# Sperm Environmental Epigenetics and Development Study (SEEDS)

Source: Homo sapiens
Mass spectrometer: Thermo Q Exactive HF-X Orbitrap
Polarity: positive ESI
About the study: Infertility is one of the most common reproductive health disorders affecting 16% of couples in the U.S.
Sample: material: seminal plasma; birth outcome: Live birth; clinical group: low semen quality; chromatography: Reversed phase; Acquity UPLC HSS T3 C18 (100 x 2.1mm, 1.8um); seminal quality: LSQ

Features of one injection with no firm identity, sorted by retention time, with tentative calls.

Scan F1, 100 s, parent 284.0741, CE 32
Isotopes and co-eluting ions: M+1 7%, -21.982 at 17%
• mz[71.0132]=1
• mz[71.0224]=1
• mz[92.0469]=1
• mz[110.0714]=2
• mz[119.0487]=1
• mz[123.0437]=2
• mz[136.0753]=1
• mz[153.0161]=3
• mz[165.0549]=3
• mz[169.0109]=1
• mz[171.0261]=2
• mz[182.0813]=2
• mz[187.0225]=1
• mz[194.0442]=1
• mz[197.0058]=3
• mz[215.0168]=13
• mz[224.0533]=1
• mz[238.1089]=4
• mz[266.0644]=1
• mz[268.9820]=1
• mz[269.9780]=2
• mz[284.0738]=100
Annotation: C10H15NNaO7+; most likely C10H15NO7 as [M+Na]+. No structure assigned. Confidence 0.75.
Annotated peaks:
- 71.0132 = C3H3O2+
- 92.0469 = C4H7NNa+
- 119.0487 = C8H7O+
- 123.0437 = C7H7O2+
- 136.0753 = C8H10NO+
- 153.0161 = C5H6NaO4+
- 165.0549 = C9H9O3+
- 169.0109 = C5H6NaO5+
- 171.0261 = C5H8NaO5+
- 182.0813 = C9H12NO3+
- 194.0442 = C9H8NO4+
- 197.0058 = C6H6NaO6+
- 215.0168 = C6H8NaO7+
- 224.0533 = C8H11NNaO5+
- 266.0644 = C10H13NNaO6+
- 284.0738 = precursor

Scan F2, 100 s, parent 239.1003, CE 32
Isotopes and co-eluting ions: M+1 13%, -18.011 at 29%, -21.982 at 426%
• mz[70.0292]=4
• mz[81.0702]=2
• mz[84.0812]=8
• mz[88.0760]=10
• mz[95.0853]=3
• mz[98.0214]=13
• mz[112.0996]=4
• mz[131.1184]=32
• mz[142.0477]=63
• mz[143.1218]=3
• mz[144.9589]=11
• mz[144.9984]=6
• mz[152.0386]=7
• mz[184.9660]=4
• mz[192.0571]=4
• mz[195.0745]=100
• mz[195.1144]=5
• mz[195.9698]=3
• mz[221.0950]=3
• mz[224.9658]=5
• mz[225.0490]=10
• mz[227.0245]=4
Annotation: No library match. Tentative formulas, best first: C9H16N2NaO4+ (score 0.23, explains 60%). Low-mass fragments fit 131.1184 C6H15N2O+, 88.0760 C4H10NO+, 84.0812 C5H10N+.

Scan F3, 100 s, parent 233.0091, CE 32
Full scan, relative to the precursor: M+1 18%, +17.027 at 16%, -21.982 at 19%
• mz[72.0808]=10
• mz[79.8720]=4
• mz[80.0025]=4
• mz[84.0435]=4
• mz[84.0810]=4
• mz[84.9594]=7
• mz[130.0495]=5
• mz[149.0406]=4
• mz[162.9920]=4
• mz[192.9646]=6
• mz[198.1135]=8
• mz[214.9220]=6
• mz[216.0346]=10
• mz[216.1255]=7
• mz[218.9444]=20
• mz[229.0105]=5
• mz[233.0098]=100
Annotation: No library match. No formula scored well.

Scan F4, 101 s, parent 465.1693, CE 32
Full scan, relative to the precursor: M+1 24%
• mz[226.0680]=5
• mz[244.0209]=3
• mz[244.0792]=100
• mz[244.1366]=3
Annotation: [2M+Na]+ of C8H15NO6; best candidate, uncertain: N-Acetyl-D-Mannosamine, CC(=O)NC(C=O)C(O)C(O)C(O)CO. This ion alone may not settle the call. Confidence 0.61.
Annotated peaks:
- 226.0680 = C8H13NNaO5+
- 244.0792 = C8H15NNaO6+

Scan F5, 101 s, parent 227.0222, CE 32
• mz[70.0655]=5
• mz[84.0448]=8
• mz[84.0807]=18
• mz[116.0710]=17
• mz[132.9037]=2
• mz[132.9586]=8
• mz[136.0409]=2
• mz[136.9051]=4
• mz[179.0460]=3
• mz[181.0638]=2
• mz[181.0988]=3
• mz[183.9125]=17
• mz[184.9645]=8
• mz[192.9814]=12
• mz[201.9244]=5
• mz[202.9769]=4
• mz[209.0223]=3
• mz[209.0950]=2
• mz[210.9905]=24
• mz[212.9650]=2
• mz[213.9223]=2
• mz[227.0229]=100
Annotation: Reads as inorganic or metal-containing ion. This scan alone may not settle the call. Confidence 0.78.

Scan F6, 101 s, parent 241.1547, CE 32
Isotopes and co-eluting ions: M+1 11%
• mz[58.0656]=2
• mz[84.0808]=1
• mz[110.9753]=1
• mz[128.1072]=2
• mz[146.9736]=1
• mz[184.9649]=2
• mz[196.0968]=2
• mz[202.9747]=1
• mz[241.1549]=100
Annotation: Tentative composition C12H21N2O3+. Confidence 0.83.
Annotated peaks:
- 58.0656 = C3H8N+
- 84.0808 = C5H10N+
- 128.1072 = C7H14NO+
- 196.0968 = C10H14NO3+
- 241.1549 = precursor

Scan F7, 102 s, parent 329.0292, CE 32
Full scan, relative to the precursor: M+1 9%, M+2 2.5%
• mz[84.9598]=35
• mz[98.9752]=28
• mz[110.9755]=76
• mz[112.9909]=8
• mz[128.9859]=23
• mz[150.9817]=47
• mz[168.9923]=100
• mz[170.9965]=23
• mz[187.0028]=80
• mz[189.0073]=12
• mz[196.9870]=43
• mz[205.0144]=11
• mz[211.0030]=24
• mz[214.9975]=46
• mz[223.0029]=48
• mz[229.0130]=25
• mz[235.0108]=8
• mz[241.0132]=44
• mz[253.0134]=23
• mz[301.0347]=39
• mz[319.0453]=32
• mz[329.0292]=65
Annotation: Likely calcium adduct ion: CaC10H13N2O8+. Confidence 0.76.

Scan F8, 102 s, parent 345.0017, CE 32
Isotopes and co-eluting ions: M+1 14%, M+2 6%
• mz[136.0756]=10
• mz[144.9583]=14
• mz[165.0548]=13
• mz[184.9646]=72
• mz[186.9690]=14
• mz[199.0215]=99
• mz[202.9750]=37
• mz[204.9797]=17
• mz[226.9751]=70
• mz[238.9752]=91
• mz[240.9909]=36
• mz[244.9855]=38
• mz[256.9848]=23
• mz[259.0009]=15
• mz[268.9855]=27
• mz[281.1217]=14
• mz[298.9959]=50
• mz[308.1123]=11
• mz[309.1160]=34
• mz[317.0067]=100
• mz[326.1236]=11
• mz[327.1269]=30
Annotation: Reads as inorganic or metal-containing ion. Confidence 0.80.

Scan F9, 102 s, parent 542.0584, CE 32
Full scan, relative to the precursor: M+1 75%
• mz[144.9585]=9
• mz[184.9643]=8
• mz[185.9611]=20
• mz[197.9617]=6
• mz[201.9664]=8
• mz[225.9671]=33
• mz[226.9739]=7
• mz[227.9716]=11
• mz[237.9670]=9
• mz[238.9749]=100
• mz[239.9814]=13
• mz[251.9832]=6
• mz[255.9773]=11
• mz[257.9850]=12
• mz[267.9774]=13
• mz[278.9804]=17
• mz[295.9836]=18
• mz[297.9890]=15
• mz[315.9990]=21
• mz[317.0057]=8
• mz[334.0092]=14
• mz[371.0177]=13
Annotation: Reads as inorganic or metal-containing ion. Confidence 0.80.

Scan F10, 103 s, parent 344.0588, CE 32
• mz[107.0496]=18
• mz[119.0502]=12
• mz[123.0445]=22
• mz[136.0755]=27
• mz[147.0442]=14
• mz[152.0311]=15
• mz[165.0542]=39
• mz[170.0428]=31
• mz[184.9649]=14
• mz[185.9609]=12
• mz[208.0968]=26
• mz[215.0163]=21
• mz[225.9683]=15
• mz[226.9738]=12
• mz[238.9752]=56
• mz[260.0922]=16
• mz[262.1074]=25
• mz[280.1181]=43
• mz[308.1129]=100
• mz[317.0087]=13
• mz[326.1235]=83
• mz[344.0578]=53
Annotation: C11H15NNaO10+; most likely C11H15NO10 as [M+Na]+. No structure assigned. Much of the strong signal is not assigned to this ion. The spectrum may be mixed.

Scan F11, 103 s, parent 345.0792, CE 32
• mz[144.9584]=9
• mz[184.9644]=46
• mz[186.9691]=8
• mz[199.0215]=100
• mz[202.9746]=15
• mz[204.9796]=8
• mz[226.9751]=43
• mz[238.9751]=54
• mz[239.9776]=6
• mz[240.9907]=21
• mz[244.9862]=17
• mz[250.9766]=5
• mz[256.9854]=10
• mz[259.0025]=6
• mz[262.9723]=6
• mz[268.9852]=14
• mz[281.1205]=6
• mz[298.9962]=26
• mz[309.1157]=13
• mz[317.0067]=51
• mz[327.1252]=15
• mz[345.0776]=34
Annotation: Likely iron adduct ion: FeC17H21O4+. Confidence 0.76. The spectrum may be mixed.

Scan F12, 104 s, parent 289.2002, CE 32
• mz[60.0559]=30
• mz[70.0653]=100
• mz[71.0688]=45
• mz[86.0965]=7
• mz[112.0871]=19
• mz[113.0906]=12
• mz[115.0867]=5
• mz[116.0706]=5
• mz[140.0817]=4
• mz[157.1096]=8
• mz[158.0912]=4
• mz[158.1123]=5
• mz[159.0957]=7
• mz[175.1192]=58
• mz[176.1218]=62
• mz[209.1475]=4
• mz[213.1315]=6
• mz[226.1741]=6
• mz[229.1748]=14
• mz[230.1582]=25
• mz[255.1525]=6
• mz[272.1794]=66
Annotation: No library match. No formula scored well. Low-mass fragments fit 115.0867 C5H11N2O+, 112.0871 C5H10N3+, 86.0965 C5H12N+, 70.0653 C4H8N+. Commonly read as 70.0653 (proline immonium), though other structures fit. The spectrum may be mixed.

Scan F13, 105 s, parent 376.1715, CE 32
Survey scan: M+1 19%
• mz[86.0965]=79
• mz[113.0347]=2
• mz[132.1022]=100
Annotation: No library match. Tentative formulas, best first: C15H26N3O8+ (score 0.89, explains 91%). Top candidate: [M+H]+ of C15H25N3O8. Under C15H26N3O8+: fragments: 132.1022 C6H14NO2+, 86.0965 C5H12N+.

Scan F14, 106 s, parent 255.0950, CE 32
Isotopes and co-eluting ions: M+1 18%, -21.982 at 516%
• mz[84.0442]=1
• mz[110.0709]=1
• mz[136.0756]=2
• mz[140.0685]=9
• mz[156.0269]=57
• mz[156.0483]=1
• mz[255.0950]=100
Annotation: Tentatively Aspartyl-Valine, CC(C)C(NC(=O)C(N)CC(=O)O)C(=O)O or a related isomer (C9H16N2O5, [M+Na]+). Confidence 0.69.
Candidates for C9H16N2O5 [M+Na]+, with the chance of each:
- Aspartyl-Valine, CC(C)C(NC(=O)C(N)CC(=O)O)C(=O)O: 0.69
- not listed: 0.31
Annotated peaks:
- 140.0685 = C5H11NNaO2+
- 156.0269 = C4H7NNaO4+
- 255.0950 = precursor

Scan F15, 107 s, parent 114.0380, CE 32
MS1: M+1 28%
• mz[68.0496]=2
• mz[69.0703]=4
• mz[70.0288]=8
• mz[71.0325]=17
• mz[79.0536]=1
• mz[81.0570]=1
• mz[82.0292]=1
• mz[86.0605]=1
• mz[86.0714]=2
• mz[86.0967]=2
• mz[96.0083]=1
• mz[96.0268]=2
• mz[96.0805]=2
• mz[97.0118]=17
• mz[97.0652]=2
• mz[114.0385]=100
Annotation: Ion formula C4H5N2O2+; adduct and structure open. The selected precursor is its M+1 isotope peak.

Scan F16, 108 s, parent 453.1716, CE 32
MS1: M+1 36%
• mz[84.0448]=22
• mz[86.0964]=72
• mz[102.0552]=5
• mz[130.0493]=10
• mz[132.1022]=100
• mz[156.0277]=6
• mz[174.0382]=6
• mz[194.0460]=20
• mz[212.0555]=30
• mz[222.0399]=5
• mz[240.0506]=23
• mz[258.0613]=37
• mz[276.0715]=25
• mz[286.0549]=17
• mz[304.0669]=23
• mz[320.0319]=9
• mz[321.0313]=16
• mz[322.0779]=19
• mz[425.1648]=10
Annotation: Tentative composition C17H29N2O12+. Class: Carboxylic acids and derivatives. Confidence 0.70.
Annotated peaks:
- 84.0448 = C4H6NO+
- 86.0964 = C5H12N+
- 102.0552 = C4H8NO2+
- 130.0493 = C5H8NO3+
- 132.1022 = C6H14NO2+
- 212.0555 = C9H10NO5+
- 222.0399 = C10H8NO5+
- 240.0506 = C10H10NO6+
- 258.0613 = C10H12NO7+
- 276.0715 = C10H14NO8+
- 304.0669 = C11H14NO9+
- 322.0779 = C11H16NO10+

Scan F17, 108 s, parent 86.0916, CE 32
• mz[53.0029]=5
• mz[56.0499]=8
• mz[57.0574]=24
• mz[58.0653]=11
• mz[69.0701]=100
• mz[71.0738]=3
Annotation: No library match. No formula scored well. The spectrum may be mixed.

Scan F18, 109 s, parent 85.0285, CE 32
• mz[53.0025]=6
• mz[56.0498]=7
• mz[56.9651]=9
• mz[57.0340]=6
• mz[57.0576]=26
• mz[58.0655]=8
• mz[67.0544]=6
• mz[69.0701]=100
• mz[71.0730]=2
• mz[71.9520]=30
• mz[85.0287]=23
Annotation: Ion formula C4H5O2+; adduct and structure open. This ion alone may not settle the call. Much of the strong signal is not assigned to this ion. The spectrum may be mixed.

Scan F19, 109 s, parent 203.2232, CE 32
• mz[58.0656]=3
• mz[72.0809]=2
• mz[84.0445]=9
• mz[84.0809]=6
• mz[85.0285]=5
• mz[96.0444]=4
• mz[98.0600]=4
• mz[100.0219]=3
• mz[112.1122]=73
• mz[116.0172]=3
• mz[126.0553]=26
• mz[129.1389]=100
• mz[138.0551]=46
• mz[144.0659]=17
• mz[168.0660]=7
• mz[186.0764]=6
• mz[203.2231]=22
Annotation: [M+H]+ of C10H26N4, probably Spermine, NCCCNCCCCNCCCN. Much of the strong signal is not assigned to this ion.

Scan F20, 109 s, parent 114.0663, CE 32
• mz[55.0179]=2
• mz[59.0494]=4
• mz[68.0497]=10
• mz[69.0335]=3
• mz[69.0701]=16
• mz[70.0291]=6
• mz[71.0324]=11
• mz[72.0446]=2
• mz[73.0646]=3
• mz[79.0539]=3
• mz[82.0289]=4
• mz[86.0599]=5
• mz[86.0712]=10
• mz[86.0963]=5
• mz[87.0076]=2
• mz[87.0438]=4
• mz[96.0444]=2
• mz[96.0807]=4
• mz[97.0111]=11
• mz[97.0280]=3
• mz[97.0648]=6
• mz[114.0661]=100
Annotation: Tentative composition C4H8N3O+. The spectrum may be mixed.

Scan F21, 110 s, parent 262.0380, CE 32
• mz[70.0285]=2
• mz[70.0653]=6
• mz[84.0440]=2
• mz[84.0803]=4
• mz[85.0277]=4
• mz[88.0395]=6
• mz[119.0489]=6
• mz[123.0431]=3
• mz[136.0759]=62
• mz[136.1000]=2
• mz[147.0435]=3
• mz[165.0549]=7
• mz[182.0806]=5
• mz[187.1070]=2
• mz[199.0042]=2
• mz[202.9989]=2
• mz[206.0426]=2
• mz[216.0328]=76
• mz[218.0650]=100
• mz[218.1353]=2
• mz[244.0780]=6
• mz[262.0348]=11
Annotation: Ion formula C9H12NO6S+; adduct and structure open. Confidence 0.99. The spectrum may be mixed.
Annotated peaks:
- 70.0653 = C4H8N+
- 88.0395 = C3H6NO2+
- 119.0489 = C8H7O+
- 136.0759 = C8H10NO+
- 165.0549 = C9H9O3+
- 182.0806 = C9H12NO3+
- 216.0328 = C8H10NO4S+

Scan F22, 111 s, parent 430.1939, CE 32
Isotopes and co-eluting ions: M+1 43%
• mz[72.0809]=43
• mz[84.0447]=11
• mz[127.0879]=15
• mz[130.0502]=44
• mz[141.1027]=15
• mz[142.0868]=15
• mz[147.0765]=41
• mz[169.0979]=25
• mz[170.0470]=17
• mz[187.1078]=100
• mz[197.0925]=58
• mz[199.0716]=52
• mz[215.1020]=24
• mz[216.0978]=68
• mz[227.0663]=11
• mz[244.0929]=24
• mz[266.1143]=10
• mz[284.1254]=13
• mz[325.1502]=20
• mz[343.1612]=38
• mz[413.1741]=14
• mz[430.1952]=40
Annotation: Tentative composition C17H28N5O8+. Confidence 0.71.
Candidates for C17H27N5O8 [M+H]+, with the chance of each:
- C=C(NC(=O)C(NC(=O)C(N)CC(=O)O)C(C)C)C(=O)NC(CCC(N)=O)C(=O)O (in silico): 0.11
- not listed: 0.89
Annotated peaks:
- 72.0809 = C4H10N+
- 84.0447 = C4H6NO+
- 130.0502 = C5H8NO3+
- 141.1027 = C7H13N2O+
- 142.0868 = C7H12NO2+
- 147.0765 = C5H11N2O3+
- 169.0979 = C8H13N2O2+
- 187.1078 = C8H15N2O3+
- 197.0925 = C9H13N2O3+
- 199.0716 = C8H11N2O4+
- 215.1020 = C9H15N2O4+
- 216.0978 = C8H14N3O4+
- 227.0663 = C9H11N2O5+
- 244.0929 = C9H14N3O5+
- 266.1143 = C12H16N3O4+
- 325.1502 = C14H21N4O5+
- 343.1612 = C14H23N4O6+
- 430.1952 = precursor
